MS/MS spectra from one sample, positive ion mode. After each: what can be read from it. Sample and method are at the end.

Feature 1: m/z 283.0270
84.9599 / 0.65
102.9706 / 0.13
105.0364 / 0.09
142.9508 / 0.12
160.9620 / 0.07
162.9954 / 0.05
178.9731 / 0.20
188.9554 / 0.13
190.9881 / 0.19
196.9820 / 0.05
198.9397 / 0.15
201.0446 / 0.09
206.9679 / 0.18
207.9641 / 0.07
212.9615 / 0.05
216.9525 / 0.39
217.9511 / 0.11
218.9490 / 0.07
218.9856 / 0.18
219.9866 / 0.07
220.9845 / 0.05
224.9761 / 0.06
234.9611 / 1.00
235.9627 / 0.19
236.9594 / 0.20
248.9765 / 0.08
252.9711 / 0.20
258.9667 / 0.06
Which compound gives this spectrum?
Likely inorganic or metal-containing ion. Elutes at 0.2 min.

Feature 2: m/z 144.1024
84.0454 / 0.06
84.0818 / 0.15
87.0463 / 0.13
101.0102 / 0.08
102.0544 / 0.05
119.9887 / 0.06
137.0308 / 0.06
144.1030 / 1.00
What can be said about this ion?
Ion formula probably C7H14NO2+. Elutes at 0.3 min.

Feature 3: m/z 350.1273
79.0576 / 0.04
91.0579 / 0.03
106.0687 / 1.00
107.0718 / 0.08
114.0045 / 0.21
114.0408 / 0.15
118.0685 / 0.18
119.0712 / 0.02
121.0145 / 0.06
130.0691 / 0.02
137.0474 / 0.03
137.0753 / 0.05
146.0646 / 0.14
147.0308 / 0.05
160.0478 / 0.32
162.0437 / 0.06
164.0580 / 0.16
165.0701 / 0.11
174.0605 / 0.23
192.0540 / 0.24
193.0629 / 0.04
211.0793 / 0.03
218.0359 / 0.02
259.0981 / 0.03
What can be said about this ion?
No confident formula. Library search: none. Elutes at 2.6 min.

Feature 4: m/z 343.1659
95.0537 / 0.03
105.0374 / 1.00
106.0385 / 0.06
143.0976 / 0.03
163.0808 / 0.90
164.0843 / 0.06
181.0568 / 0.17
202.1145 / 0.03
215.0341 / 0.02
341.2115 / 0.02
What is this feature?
Ion formula probably C19H23N2O4+. This scan alone may not settle the call. Much of the strong signal is not assigned to this ion. Elutes at 2.9 min.

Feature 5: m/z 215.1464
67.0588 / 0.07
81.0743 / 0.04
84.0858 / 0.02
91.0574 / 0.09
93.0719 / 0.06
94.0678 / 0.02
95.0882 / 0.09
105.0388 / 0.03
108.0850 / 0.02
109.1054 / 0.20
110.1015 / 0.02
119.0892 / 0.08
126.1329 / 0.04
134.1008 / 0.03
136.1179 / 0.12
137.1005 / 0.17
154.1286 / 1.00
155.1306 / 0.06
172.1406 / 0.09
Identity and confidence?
Ion formula probably C12H23OS+. This spectrum alone may not be enough to confirm it. Much of the strong signal is not assigned to this ion. Elutes at 2.9 min.

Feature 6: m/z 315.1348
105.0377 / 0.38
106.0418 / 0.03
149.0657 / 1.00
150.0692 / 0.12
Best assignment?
Ion formula probably C16H24ClO4+. This ion alone may not settle the call. Much of the strong signal is not assigned to this ion. Elutes at 3.2 min.

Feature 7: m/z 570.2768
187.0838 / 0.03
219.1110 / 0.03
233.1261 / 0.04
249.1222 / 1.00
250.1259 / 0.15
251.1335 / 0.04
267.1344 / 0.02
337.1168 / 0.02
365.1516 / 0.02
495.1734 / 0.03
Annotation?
Ion formula probably C31H40NO9+. This ion alone may not settle the call. Elutes at 3.3 min.

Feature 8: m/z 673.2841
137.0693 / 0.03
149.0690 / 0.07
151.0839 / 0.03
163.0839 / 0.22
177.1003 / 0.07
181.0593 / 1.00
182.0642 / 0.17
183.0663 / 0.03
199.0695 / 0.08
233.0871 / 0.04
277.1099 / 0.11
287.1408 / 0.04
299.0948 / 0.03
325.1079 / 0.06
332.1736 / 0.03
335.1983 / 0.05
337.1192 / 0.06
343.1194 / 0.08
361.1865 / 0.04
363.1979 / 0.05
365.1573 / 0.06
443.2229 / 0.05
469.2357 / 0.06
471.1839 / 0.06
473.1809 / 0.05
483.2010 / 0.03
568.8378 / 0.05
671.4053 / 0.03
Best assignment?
No confident formula. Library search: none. Elutes at 4.0 min.

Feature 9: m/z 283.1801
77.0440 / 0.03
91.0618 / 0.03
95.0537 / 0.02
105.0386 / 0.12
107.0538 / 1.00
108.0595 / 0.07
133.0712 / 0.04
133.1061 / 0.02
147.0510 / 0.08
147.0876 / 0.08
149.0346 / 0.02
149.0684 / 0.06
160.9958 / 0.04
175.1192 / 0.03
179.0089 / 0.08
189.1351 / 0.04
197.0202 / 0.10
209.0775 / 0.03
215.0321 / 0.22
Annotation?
Formula candidates: C10H27N4O3S+ (score 0.25, explains 70%). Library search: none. Elutes at 4.2 min.

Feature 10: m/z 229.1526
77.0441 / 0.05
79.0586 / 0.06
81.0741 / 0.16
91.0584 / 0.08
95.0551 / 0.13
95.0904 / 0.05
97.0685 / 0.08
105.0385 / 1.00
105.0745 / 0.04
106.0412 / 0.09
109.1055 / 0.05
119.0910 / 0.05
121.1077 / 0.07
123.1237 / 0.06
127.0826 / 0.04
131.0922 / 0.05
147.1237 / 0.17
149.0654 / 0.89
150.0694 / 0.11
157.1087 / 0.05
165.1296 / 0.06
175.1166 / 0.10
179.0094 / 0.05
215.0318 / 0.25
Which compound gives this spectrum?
No confident formula. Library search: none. Elutes at 4.3 min.

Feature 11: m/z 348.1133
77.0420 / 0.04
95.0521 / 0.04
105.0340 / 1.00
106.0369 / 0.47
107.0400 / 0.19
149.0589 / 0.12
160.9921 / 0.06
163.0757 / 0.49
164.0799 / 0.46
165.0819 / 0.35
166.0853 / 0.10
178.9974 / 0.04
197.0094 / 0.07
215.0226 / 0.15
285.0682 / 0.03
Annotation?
No confident formula. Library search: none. Elutes at 6.8 min.

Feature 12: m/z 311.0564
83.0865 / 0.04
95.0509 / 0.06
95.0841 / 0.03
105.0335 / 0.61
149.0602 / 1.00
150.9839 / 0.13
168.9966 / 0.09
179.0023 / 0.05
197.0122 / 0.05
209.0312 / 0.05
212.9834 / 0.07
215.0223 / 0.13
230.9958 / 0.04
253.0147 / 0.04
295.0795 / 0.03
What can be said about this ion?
Low-mass fragments fit 95.0509 C6H7O+. No confident formula. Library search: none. Elutes at 6.9 min.

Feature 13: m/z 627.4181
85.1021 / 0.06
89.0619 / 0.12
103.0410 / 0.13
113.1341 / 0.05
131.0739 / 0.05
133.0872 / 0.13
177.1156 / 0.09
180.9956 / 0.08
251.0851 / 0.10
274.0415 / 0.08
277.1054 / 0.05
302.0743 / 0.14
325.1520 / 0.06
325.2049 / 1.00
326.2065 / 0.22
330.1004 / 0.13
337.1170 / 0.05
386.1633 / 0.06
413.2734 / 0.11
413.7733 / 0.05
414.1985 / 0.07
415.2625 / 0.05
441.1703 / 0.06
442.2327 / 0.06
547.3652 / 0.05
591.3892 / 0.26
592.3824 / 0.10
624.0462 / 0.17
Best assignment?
Losses from the precursor: H2O + NH3 to 592.3824. Low-mass fragments fit 85.1021 C6H13+. No confident formula. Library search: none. Elutes at 7.5 min.

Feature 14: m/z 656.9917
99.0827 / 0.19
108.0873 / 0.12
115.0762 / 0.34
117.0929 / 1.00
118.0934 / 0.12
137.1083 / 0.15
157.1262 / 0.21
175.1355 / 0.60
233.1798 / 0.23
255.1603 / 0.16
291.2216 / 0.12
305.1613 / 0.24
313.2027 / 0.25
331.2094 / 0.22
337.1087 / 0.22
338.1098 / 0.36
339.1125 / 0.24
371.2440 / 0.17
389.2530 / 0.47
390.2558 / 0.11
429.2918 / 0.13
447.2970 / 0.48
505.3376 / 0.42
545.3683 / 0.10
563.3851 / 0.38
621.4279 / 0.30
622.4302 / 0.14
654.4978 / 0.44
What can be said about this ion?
Low-mass fragments fit 137.1083 C8H13N2+, 117.0929 C6H13O2+. No confident formula. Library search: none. Elutes at 8.9 min.

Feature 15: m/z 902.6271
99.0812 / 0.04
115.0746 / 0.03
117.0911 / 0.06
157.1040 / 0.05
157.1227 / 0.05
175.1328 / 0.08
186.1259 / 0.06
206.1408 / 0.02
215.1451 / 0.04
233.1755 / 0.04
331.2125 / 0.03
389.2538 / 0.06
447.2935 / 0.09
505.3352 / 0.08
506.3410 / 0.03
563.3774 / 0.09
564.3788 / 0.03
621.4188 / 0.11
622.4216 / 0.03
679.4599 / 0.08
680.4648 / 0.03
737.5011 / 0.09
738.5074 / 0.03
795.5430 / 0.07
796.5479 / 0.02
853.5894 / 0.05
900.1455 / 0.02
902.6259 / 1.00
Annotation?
No confident formula. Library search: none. Elutes at 10.5 min.

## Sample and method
Species: Homo sapiens
Mass spectrometer: maXis
Preparation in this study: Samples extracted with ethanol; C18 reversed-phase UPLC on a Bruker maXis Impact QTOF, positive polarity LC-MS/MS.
Material: oral cavity swab
Clinical group: healthy late preterm infant
Method: C18 RP-UPLC maXis Impact positive mode
